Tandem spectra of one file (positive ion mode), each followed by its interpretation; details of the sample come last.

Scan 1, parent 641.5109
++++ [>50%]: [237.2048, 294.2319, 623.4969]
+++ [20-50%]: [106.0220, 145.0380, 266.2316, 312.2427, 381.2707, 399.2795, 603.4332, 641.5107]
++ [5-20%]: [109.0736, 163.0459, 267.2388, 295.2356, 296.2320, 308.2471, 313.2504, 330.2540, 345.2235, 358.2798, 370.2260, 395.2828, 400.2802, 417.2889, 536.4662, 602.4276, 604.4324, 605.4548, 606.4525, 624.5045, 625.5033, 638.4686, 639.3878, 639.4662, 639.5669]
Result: Mass differences fit H2O to 623.4969. tR 9.0 min.

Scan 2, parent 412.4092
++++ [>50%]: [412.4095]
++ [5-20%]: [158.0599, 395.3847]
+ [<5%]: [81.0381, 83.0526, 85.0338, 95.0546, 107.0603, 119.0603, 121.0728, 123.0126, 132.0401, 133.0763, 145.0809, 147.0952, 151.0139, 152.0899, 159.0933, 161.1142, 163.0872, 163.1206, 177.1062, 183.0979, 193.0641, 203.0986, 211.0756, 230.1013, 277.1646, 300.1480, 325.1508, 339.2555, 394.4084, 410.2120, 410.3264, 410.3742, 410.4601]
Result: By mass alone: 133.0763 C8H9N2+, 119.0603 C7H7N2+, 107.0603 C6H7N2+. tR 9.1 min.

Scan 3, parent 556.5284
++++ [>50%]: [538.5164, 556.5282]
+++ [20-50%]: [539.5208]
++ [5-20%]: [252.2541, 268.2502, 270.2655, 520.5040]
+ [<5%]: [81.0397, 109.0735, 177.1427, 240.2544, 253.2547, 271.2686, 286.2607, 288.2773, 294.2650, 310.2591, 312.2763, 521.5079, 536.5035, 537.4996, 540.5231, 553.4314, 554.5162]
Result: Mass differences fit H2O to 538.5164, 2 H2O to 520.5040. tR 9.1 min.

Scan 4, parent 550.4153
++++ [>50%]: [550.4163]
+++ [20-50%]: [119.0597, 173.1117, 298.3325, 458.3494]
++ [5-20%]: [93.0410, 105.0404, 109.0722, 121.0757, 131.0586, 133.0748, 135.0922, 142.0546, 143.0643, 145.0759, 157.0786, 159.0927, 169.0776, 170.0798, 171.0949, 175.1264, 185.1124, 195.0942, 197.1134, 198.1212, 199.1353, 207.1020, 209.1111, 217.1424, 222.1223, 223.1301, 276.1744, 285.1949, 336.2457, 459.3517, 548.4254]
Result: By mass alone: 145.0759 C9H9N2+, 121.0757 C7H9N2+, 119.0597 C7H7N2+. tR 9.1 min.

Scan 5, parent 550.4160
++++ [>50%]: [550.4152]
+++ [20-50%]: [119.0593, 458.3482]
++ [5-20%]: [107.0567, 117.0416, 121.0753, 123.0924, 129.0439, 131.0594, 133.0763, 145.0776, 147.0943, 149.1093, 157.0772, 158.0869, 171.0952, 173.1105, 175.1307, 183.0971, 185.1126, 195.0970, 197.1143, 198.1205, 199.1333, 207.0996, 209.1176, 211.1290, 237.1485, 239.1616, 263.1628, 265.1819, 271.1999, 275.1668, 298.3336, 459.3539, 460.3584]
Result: By mass alone: 133.0763 C8H9N2+, 129.0439 C8H5N2+, 123.0924 C7H11N2+, 121.0753 C7H9N2+. tR 9.1 min.

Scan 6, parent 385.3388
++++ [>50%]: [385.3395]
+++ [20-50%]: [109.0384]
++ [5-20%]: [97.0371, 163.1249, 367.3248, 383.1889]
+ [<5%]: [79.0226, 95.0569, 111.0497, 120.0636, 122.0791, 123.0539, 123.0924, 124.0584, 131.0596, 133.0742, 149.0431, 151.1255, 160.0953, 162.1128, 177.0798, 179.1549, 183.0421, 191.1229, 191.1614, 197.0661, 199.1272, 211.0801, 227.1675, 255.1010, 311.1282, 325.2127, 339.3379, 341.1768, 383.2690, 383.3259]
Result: By mass alone: 162.1128 C7H16NO3+, 131.0596 C8H7N2+, 123.0924 C7H11N2+. tR 9.2 min.

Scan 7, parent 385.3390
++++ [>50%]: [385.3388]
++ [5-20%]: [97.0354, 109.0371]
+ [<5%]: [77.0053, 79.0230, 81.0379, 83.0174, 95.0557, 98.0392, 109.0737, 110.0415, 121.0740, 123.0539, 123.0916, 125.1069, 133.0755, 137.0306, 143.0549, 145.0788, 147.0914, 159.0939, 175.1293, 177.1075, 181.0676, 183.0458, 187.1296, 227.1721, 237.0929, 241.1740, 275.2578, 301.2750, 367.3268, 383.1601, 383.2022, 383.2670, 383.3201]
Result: Mass differences fit H2O to 367.3268. By mass alone: 147.0914 C9H11N2+, 133.0755 C8H9N2+, 125.1069 C7H13N2+, 123.0916 C7H11N2+. tR 9.2 min.

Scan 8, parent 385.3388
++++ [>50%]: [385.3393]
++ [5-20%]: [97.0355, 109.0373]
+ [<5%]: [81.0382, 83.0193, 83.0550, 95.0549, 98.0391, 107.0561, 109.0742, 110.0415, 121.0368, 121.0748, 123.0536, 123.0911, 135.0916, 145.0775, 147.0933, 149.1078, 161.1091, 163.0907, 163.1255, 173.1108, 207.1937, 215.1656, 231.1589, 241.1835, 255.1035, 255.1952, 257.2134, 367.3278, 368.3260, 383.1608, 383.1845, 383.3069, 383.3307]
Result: Mass differences fit H2O to 367.3278. By mass alone: 135.0916 C8H11N2+, 123.0911 C7H11N2+. tR 9.2 min.

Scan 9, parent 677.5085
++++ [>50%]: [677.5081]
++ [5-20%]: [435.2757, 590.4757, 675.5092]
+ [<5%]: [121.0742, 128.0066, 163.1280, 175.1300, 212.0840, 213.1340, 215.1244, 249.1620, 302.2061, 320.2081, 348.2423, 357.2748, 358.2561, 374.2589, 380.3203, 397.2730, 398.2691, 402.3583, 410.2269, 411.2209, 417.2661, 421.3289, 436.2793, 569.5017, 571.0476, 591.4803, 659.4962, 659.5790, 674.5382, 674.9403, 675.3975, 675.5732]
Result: Mass differences fit H2O to 659.4962. tR 9.3 min.

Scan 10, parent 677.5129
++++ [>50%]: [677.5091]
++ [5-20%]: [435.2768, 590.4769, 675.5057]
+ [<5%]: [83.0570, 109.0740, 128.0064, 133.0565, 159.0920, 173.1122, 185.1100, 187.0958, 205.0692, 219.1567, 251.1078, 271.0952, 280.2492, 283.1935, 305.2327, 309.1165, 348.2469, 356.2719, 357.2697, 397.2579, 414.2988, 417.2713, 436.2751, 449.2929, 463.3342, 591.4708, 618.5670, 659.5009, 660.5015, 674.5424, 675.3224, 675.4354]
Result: Mass differences fit H2O to 659.5009. By mass alone: 159.0920 C10H11N2+. tR 9.3 min.

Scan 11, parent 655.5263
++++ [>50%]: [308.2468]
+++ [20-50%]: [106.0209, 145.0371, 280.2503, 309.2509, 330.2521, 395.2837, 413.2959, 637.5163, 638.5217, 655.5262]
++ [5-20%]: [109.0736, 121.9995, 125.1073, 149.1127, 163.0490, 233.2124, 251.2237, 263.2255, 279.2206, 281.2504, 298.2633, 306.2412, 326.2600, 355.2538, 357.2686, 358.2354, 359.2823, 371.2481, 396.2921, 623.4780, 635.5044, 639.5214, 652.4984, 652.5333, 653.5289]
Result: By mass alone: 125.1073 C7H13N2+. tR 9.3 min.

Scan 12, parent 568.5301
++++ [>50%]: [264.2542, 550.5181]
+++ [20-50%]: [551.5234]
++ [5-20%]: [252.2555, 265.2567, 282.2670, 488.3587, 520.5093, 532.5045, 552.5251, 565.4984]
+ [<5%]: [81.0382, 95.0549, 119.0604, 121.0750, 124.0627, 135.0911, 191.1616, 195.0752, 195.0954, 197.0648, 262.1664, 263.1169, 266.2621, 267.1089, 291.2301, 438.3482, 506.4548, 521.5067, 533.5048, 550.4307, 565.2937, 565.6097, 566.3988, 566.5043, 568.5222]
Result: Mass differences fit H2O to 550.5181, 2 H2O to 532.5045. tR 9.3 min.

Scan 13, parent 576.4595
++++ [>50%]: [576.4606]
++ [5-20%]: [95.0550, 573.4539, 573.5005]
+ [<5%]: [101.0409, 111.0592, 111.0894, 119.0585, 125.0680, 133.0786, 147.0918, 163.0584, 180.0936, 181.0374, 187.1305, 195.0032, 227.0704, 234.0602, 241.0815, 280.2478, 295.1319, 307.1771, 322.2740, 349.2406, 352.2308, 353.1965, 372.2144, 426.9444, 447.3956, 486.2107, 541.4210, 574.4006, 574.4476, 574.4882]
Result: Mass differences fit H2O + NH3 to 541.4210. By mass alone: 147.0918 C9H11N2+. tR 9.3 min.

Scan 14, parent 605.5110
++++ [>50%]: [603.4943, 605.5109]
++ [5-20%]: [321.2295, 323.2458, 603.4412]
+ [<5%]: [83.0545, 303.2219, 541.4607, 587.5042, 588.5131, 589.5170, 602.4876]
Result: Formula candidates: C33H69N2O7+ (63% of fragment height). If right, neutral C33H68N2O7, [M+H]+. tR 9.3 min.

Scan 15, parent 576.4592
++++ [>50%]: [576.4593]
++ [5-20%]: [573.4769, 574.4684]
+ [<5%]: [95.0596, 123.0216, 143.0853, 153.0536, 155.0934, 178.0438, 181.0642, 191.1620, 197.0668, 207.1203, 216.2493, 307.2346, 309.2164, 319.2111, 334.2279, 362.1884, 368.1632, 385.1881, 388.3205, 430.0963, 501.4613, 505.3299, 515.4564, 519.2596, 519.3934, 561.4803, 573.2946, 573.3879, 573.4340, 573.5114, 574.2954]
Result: By mass alone: 143.0853 C11H11+, 95.0596 C5H7N2+. tR 9.3 min.

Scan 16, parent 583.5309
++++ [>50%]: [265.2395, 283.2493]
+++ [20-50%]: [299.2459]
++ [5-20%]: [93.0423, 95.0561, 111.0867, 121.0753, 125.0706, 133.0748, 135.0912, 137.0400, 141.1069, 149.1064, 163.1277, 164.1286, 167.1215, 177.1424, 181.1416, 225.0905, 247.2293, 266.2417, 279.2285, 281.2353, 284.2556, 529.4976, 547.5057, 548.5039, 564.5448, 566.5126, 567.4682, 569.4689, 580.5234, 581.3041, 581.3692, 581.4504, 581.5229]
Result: Mass differences fit 2 H2O to 547.5057, 3 H2O to 529.4976. By mass alone: 164.1286 C7H18NO3+, 135.0912 C8H11N2+, 121.0753 C7H9N2+. tR 9.3 min.

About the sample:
Organism or sample type: Homo sapiens
Instrument: maXis
Treatment: storage in 100% ethanol
Material: feces on swab
Data set: 20200205 FecalKit LCMS Evaluation
Keywords: fecal, swabs
